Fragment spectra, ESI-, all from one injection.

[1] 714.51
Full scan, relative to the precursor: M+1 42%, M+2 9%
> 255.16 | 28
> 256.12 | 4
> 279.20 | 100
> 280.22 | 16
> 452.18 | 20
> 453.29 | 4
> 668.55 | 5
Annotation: Best ion formula, uncertain: C39H73NO8P-. The call may need more than this one scan. RT 60.9 min. Energy setting: 35.

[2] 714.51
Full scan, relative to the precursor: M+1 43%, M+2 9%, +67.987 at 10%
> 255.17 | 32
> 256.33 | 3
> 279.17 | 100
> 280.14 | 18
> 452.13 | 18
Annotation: Best ion formula, uncertain: C39H73NO8P-. The call may need more than this one scan. RT 61.1 min. Energy setting: 35.

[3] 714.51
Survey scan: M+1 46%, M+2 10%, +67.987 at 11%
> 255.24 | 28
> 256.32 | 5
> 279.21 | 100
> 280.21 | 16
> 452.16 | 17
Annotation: Best ion formula, uncertain: C39H73NO8P-. The call may need more than this one scan. RT 61.2 min. Energy setting: 35.

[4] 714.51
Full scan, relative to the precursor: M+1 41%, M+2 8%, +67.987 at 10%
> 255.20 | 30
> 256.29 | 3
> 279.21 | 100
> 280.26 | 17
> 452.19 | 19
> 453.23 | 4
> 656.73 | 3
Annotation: Best ion formula, uncertain: C39H73NO8P-. The call may need more than this one scan. RT 61.2 min. Energy setting: 35.

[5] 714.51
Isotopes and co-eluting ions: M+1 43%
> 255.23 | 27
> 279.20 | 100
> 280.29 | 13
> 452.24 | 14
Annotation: Best ion formula, uncertain: C39H73NO8P-. The call may need more than this one scan. RT 61.3 min. Energy setting: 35.

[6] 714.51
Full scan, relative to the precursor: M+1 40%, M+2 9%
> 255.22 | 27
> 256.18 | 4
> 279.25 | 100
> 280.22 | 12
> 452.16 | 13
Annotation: Best ion formula, uncertain: C39H73NO8P-. The call may need more than this one scan. RT 61.5 min. Energy setting: 35.

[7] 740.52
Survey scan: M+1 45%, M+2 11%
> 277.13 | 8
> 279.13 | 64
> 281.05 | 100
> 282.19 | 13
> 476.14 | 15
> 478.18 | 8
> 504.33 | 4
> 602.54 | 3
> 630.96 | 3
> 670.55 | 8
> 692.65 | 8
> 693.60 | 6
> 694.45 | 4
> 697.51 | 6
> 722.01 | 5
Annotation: Best ion formula, uncertain: C41H75NO8P-. The call may need more than this one scan. RT 62.0 min. Energy setting: 35.

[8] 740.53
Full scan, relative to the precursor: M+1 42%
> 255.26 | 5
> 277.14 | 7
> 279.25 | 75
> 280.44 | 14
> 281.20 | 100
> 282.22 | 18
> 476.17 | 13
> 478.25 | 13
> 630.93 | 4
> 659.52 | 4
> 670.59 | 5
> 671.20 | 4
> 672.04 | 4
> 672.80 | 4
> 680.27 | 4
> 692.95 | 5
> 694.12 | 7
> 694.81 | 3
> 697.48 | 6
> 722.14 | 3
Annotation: Best ion formula, uncertain: C41H75NO8P-. The call may need more than this one scan. RT 62.0 min. Energy setting: 35.

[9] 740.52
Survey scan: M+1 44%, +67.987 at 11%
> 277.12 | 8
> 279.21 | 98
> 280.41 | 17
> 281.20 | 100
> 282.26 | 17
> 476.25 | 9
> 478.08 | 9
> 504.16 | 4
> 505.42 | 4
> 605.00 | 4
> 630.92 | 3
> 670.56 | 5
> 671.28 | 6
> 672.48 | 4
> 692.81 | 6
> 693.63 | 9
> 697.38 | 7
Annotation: Best ion formula, uncertain: C41H75NO8P-. The call may need more than this one scan. RT 62.2 min. Energy setting: 35.

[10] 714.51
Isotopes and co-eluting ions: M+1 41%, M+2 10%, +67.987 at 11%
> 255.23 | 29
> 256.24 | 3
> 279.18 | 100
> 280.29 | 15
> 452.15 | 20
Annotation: Best ion formula, uncertain: C39H73NO8P-. The call may need more than this one scan. RT 62.2 min. Energy setting: 35.

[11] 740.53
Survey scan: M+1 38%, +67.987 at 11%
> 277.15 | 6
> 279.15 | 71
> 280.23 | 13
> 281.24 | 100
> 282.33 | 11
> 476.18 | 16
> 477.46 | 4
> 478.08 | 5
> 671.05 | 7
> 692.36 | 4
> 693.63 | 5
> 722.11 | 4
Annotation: Best ion formula, uncertain: C41H75NO8P-. The call may need more than this one scan. RT 63.0 min. Energy setting: 35.

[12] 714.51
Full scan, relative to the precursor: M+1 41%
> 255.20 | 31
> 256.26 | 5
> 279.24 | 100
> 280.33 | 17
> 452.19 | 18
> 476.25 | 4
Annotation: Best ion formula, uncertain: C39H73NO8P-. The call may need more than this one scan. RT 63.1 min. Energy setting: 35.

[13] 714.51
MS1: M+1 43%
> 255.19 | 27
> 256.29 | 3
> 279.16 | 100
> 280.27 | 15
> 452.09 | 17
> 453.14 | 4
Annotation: Best ion formula, uncertain: C39H73NO8P-. The call may need more than this one scan. RT 63.2 min. Energy setting: 35.

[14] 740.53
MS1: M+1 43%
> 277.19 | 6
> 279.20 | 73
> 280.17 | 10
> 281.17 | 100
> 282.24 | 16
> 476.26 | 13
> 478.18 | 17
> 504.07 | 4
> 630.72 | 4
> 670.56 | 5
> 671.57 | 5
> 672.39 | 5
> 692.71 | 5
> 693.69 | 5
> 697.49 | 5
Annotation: Best ion formula, uncertain: C41H75NO8P-. The call may need more than this one scan. RT 63.6 min. Energy setting: 35.

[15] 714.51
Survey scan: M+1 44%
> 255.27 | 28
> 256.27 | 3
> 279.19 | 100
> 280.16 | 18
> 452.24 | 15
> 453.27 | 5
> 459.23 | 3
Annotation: Best ion formula, uncertain: C39H73NO8P-. The call may need more than this one scan. RT 63.9 min. Energy setting: 35.

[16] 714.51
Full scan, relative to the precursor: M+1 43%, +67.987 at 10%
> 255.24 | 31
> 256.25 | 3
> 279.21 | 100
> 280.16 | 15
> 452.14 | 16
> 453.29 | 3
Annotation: Best ion formula, uncertain: C39H73NO8P-. The call may need more than this one scan. RT 64.0 min. Energy setting: 35.
